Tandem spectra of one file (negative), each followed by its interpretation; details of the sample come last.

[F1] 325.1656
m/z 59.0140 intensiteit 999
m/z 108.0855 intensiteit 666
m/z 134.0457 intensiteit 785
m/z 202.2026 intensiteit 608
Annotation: Ion formula probably C17H25O6-. A better scan would help confirm this. The spectrum may be mixed. RT = 40 s Collision energy 30.

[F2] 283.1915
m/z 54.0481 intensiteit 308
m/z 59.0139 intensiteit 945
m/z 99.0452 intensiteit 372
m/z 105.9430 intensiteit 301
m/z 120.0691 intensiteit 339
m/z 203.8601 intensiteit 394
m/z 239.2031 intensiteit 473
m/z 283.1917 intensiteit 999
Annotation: Ion formula probably C16H27O4-. The spectrum may be mixed. RT = 40 s Collision energy 30.
Peak assignments: 283.1917: C16H27O4- precursor | 99.0452: C5H7O2- | 59.0139: C2H3O2-

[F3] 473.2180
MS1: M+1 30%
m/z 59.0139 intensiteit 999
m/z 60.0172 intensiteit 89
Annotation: Ion formula probably C26H33O8-. A better scan would help confirm this. RT = 41 s Collision energy 30.
Peak assignments: 59.0139: C2H3O2-

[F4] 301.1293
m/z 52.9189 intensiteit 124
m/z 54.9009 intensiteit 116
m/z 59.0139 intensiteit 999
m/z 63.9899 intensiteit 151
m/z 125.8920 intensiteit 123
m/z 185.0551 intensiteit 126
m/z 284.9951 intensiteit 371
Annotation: Ion formula probably C14H21O7-. A better scan would help confirm this. The spectrum may be mixed. RT = 41 s Collision energy 30.

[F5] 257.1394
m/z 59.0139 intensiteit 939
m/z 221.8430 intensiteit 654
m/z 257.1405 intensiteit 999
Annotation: The ion is C13H21O5-. A better scan would help confirm this. The spectrum may be mixed. RT = 41 s Collision energy 30.
Peak assignments: 257.1405: C13H21O5- precursor | 59.0139: C2H3O2-

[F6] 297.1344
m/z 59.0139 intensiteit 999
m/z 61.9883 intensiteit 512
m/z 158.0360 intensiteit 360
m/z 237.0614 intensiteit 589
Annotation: Ion formula probably C15H21O6-. Another ion of the same compound would help confirm this. The spectrum may be mixed. RT = 41 s Collision energy 30.

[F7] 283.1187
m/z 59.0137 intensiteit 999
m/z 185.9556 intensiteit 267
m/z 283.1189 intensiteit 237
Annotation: Ion formula probably C14H19O6-. A better scan would help confirm this. The spectrum may be mixed. RT = 41 s Collision energy 30.
Peak assignments: 283.1189: C14H19O6- precursor | 59.0137: C2H3O2-

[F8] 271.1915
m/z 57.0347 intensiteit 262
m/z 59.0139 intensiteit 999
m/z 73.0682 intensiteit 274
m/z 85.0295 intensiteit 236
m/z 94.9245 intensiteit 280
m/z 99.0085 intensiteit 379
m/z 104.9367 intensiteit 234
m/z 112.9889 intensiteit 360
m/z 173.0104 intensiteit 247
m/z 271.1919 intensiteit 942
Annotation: Ion formula probably C15H27O4-. The spectrum may be mixed. RT = 41 s Collision energy 30.
Peak assignments: 271.1919: C15H27O4- precursor | 99.0085: C4H3O3- | 85.0295: C4H5O2- | 59.0139: C2H3O2- | 57.0347: C3H5O-

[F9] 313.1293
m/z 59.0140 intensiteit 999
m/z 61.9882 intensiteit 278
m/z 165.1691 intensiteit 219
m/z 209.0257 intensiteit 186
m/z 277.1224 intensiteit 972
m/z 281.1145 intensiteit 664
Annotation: Ion formula probably C15H21O7-. A better scan would help confirm this. Some main peaks are unassigned, so the spectrum may be mixed. The spectrum may be mixed. RT = 41 s Collision energy 30.

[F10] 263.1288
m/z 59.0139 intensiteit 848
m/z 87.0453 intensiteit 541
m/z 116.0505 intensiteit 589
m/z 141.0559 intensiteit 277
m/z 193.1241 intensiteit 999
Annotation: The ion is C15H19O4-. A better scan would help confirm this. The spectrum may be mixed. RT = 41 s Collision energy 30.
Peak assignments: 193.1241: C12H17O2- (C3H2O2 lost) | 141.0559: C7H9O3- | 87.0453: C4H7O2- | 59.0139: C2H3O2-

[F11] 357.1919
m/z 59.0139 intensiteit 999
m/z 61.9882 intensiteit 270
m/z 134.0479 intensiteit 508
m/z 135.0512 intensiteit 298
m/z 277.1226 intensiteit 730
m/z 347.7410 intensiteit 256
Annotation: Ion formula probably C18H29O7-. A better scan would help confirm this. Some main peaks are unassigned, so the spectrum may be mixed. The spectrum may be mixed. RT = 41 s Collision energy 30.

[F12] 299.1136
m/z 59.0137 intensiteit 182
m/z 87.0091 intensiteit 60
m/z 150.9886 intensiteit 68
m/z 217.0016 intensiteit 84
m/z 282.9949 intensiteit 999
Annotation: The ion is C14H19O7-. Another ion of the same compound would help confirm this. The spectrum may be mixed. RT = 41 s Collision energy 30.

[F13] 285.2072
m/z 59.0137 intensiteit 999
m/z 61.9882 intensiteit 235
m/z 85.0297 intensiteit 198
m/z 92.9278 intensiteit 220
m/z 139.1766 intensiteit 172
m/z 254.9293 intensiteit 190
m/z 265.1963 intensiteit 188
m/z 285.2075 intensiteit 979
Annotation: Ion formula probably C16H29O4-. The spectrum may be mixed. RT = 41 s Collision energy 30.
Peak assignments: 285.2075: C16H29O4- precursor | 85.0297: C4H5O2- | 59.0137: C2H3O2-

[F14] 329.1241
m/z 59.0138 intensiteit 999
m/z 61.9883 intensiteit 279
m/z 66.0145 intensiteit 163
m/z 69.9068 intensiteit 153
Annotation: Ion formula probably C15H21O8-. A better scan would help confirm this. The spectrum may be mixed. RT = 42 s Collision energy 30.
Peak assignments: 59.0138: C2H3O2-

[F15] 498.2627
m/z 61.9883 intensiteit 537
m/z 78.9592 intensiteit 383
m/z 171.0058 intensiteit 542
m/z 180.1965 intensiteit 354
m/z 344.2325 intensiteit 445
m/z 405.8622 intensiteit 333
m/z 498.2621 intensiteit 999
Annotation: Ion formula probably C25H41NO7P-. RT = 42 s Collision energy 30.
Peak assignments: 498.2621: C25H41NO7P- precursor | 171.0058: C3H8O6P- | 78.9592: O3P-

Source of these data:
Source: Caenorhabditis elegans
MS platform: Thermo Orbitrap ID-X Tribrid
Study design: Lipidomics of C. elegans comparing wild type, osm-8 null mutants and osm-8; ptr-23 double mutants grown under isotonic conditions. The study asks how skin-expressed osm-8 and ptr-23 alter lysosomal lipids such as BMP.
Method: negative mode lipidomics, C18
Material: whole worms (day 1 adults)
Genotype: wild type
Medium: NGM plates with OP50, 51 mM NaCl
Time: day 1 adult
Project: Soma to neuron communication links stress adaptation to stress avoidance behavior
